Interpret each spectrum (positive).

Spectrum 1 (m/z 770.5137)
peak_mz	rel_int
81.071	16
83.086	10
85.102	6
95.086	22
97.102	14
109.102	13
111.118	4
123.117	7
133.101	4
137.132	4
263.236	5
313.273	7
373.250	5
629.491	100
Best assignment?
By mass alone: 123.117 C9H15+, 109.102 C8H13+, 97.102 C7H13+, 95.086 C7H11+, 85.102 C6H13+, 83.086 C6H11+, 81.071 C6H9+. RT = 508 s

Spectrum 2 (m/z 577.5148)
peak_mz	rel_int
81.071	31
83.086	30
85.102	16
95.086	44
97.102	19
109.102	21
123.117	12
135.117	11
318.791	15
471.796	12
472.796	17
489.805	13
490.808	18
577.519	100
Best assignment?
C35H70NaO4+; most likely C35H70O4 as [M+Na]+. No structure assigned. Class: Glycerolipids. RT = 498 s.
Peaks:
  81.071 C6H9+
  83.086 C6H11+
  85.102 C6H13+
  95.086 C7H11+
  97.102 C7H13+
  109.102 C8H13+
  123.117 C9H15+
  135.117 C10H15+
  577.519 precursor

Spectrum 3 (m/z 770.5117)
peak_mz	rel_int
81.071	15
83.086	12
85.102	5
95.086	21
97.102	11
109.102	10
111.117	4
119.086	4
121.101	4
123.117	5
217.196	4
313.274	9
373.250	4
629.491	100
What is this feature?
Mass differences fit C2H8NO4P to 629.491. By mass alone: 109.102 C8H13+, 97.102 C7H13+, 95.086 C7H11+, 83.086 C6H11+, 81.071 C6H9+. RT = 511 s

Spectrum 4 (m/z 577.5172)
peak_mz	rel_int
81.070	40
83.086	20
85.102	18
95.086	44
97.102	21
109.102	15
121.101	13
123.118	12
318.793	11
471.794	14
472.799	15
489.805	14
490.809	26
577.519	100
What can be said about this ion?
C35H70NaO4+; most likely C35H70O4 as [M+Na]+. No structure assigned. Class: Glycerolipids. RT = 515 s.
Peaks:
  81.070 C6H9+
  83.086 C6H11+
  85.102 C6H13+
  95.086 C7H11+
  97.102 C7H13+
  109.102 C8H13+
  121.101 C9H13+
  123.118 C9H15+
  577.519 precursor

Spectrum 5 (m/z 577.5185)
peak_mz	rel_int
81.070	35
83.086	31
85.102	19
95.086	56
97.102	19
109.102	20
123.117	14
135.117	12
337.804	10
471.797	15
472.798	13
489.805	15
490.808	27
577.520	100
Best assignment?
C35H70NaO4+; most likely C35H70O4 as [M+Na]+. No structure assigned. Class: Glycerolipids. RT = 503 s.
Peaks:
  81.070 C6H9+
  83.086 C6H11+
  85.102 C6H13+
  95.086 C7H11+
  97.102 C7H13+
  109.102 C8H13+
  123.117 C9H15+
  135.117 C10H15+
  577.520 precursor

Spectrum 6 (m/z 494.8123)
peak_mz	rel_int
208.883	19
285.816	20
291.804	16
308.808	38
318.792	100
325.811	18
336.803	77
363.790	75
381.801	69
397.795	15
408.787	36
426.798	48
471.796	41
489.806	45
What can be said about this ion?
Reads as inorganic or metal-containing ion. RT = 505 s

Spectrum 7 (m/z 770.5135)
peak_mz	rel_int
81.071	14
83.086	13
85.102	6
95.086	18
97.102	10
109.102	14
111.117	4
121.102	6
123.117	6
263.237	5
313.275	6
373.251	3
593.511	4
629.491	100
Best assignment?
By mass alone: 123.117 C9H15+, 121.102 C9H13+, 109.102 C8H13+, 97.102 C7H13+, 95.086 C7H11+, 85.102 C6H13+, 83.086 C6H11+, 81.071 C6H9+. RT = 519 s

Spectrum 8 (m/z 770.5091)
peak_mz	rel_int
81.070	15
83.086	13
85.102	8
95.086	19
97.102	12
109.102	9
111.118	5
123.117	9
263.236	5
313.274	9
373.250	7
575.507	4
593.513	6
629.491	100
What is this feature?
Likely the lipid PE 35:1 (C40H78NO8P, [M+K]+). Another ion of the same compound would help confirm this. RT = 506 s.
Peaks:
  81.070 C6H9+
  83.086 C6H11+
  85.102 C6H13+
  95.086 C7H11+
  97.102 C7H13+
  109.102 C8H13+
  111.118 C8H15+
  123.117 C9H15+
  263.236 C18H31O+
  313.274 C19H37O3+
  593.513 C37H69O5+

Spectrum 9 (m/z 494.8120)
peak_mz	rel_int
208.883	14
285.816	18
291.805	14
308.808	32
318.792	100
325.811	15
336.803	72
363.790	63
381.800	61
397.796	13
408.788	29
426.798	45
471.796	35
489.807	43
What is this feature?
Reads as inorganic or metal-containing ion. RT = 499 s

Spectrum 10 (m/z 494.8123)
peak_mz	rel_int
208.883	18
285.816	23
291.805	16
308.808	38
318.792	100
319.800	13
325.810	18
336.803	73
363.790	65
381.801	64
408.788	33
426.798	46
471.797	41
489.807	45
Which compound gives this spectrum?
Reads as inorganic or metal-containing ion. RT = 511 s

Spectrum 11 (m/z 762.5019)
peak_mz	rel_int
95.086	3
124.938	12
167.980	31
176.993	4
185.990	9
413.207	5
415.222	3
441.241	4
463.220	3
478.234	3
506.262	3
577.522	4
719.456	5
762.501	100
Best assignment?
By mass alone: 95.086 C7H11+. RT = 516 s

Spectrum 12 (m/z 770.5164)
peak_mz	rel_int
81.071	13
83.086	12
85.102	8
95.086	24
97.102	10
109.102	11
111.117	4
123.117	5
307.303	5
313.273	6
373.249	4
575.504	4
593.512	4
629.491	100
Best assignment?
By mass alone: 123.117 C9H15+, 109.102 C8H13+, 97.102 C7H13+, 95.086 C7H11+, 85.102 C6H13+, 83.086 C6H11+, 81.071 C6H9+. RT = 518 s

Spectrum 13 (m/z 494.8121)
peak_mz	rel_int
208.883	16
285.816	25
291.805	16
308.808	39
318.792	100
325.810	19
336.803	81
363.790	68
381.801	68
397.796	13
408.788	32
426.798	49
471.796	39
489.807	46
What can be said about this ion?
Reads as inorganic or metal-containing ion. RT = 517 s

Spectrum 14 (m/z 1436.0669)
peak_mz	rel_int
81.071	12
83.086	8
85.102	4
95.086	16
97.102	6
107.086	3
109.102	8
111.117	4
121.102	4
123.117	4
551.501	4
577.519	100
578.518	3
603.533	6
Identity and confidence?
Best ion formula, uncertain: C78H153N2O16P2+. Another ion of the same compound would help confirm this. Some main peaks are unassigned, so the spectrum may be mixed. RT = 509 s

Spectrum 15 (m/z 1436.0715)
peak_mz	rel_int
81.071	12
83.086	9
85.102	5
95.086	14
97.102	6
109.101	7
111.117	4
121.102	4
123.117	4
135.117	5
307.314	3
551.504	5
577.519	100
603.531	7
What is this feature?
Best ion formula, uncertain: C78H153N2O16P2+. Another ion of the same compound would help confirm this. Some main peaks are unassigned, so the spectrum may be mixed. RT = 515 s

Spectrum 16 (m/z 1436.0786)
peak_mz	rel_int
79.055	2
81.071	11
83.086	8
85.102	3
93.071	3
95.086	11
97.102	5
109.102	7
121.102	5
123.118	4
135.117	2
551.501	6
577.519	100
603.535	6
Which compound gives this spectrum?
By mass alone: 121.102 C9H13+, 109.102 C8H13+, 95.086 C7H11+, 83.086 C6H11+, 81.071 C6H9+. RT = 514 s

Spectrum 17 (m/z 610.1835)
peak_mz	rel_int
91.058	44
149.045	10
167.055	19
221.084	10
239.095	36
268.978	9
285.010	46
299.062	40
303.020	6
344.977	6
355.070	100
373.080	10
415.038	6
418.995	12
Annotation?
Reads as siloxane background ion. RT = 507 s

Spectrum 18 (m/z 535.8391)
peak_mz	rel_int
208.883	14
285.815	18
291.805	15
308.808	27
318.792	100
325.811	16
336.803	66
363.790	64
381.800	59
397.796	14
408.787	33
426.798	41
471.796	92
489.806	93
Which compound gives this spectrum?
Reads as inorganic or metal-containing ion. RT = 514 s

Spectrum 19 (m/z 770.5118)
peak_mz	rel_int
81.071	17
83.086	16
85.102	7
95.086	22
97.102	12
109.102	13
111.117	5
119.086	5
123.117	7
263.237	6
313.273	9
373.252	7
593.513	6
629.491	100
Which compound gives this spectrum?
Mass differences fit C2H8NO4P to 629.491. By mass alone: 123.117 C9H15+, 111.117 C8H15+, 109.102 C8H13+, 97.102 C7H13+, 95.086 C7H11+, 85.102 C6H13+, 83.086 C6H11+, 81.071 C6H9+. RT = 499 s

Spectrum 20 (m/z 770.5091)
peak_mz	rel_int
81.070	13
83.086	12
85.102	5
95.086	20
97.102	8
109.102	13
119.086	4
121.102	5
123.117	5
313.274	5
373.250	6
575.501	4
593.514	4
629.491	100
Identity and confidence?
Likely the lipid PE 35:1 (C40H78NO8P, [M+K]+). Another ion of the same compound would help confirm this. RT = 515 s.
Peaks:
  81.070 C6H9+
  83.086 C6H11+
  85.102 C6H13+
  95.086 C7H11+
  97.102 C7H13+
  109.102 C8H13+
  119.086 C9H11+
  121.102 C9H13+
  123.117 C9H15+
  313.274 C19H37O3+
  593.514 C37H69O5+

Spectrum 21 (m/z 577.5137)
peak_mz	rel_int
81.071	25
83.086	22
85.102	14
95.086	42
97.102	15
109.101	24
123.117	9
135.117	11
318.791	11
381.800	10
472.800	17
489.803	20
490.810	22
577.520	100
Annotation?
C35H70NaO4+; most likely C35H70O4 as [M+Na]+. No structure assigned. Class: Glycerolipids. RT = 512 s.
Peaks:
  81.071 C6H9+
  83.086 C6H11+
  85.102 C6H13+
  95.086 C7H11+
  97.102 C7H13+
  109.101 C8H13+
  123.117 C9H15+
  135.117 C10H15+
  577.520 precursor

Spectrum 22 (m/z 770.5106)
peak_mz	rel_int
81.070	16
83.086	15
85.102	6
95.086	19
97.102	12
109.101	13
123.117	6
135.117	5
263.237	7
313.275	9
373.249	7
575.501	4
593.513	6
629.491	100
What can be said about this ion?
Likely the lipid PE 35:1 (C40H78NO8P, [M+K]+). Another ion of the same compound would help confirm this. RT = 510 s.
Peaks:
  81.070 C6H9+
  83.086 C6H11+
  85.102 C6H13+
  95.086 C7H11+
  97.102 C7H13+
  109.101 C8H13+
  123.117 C9H15+
  135.117 C10H15+
  263.237 C18H31O+
  313.275 C19H37O3+
  593.513 C37H69O5+

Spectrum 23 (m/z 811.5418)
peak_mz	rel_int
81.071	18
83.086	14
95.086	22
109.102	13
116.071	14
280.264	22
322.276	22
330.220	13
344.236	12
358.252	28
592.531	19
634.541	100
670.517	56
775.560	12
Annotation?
By mass alone: 109.102 C8H13+, 95.086 C7H11+. RT = 508 s

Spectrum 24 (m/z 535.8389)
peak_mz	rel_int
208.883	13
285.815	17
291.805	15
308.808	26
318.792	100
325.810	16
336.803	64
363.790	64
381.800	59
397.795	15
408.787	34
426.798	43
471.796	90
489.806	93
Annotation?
Reads as inorganic or metal-containing ion. RT = 508 s

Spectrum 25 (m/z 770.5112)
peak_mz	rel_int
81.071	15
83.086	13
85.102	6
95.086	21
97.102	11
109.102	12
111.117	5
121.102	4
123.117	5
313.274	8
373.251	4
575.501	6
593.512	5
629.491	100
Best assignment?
Likely the lipid PE 35:1 (C40H78NO8P, [M+K]+). Another ion of the same compound would help confirm this. RT = 505 s.
Peaks:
  81.071 C6H9+
  83.086 C6H11+
  85.102 C6H13+
  95.086 C7H11+
  97.102 C7H13+
  109.102 C8H13+
  111.117 C8H15+
  121.102 C9H13+
  123.117 C9H15+
  313.274 C19H37O3+

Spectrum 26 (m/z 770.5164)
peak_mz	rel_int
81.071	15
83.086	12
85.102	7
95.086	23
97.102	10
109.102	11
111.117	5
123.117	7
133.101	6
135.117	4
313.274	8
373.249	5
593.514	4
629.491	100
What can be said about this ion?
By mass alone: 133.101 C10H13+, 123.117 C9H15+, 111.117 C8H15+, 109.102 C8H13+, 97.102 C7H13+, 95.086 C7H11+, 85.102 C6H13+, 81.071 C6H9+. RT = 511 s

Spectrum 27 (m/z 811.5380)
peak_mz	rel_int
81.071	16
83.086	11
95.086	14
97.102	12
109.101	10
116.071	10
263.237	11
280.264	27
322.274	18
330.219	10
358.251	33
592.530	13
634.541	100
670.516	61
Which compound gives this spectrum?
By mass alone: 116.071 C5H10NO2+, 109.101 C8H13+, 97.102 C7H13+, 95.086 C7H11+, 83.086 C6H11+, 81.071 C6H9+. RT = 501 s

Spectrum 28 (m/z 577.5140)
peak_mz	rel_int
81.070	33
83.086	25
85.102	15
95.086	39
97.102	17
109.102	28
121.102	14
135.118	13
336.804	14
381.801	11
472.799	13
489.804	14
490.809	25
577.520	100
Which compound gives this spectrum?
C35H70NaO4+; most likely C35H70O4 as [M+Na]+. No structure assigned. Class: Glycerolipids. RT = 504 s.
Peaks:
  81.070 C6H9+
  83.086 C6H11+
  85.102 C6H13+
  95.086 C7H11+
  97.102 C7H13+
  109.102 C8H13+
  121.102 C9H13+
  135.118 C10H15+
  577.520 precursor

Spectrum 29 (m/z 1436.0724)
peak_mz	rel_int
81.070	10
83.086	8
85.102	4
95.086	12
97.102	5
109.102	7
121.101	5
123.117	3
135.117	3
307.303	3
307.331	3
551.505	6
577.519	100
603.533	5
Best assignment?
Best ion formula, uncertain: C78H153N2O16P2+. Another ion of the same compound would help confirm this. Some main peaks are unassigned, so the spectrum may be mixed. RT = 511 s

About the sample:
Species: Alteromonas
Instrument: Q Exactive
Genotype: wild type
Extract: PPL SPE, not acidified
Medium: iron-free medium
Method: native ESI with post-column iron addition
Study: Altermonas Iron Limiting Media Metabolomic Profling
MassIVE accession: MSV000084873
